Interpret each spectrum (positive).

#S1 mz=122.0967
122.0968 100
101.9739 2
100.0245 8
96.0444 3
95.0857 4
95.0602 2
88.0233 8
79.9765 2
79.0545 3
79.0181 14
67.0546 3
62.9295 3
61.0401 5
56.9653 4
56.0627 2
The ion is C8H12N+. A better scan would help confirm this. RT 11.3 min.

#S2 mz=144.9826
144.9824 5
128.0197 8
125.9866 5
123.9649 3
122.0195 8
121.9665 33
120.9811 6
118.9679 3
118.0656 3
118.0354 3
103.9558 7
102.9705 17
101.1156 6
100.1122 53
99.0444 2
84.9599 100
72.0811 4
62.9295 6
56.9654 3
Reads as inorganic or metal-containing ion. RT 11.3 min.

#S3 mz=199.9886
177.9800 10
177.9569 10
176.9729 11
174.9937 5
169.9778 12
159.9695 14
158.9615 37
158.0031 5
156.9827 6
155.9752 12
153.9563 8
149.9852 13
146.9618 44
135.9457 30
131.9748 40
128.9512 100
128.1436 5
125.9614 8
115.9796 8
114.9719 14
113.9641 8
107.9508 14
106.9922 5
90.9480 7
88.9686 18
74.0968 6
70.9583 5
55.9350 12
Reads as inorganic or metal-containing ion. RT 11.4 min.

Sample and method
Sample origin: Rattus norvegicus
Instrument: Q Exactive
Sex: female
Data set: Nicotine Feeding Response Metabolomics
Repository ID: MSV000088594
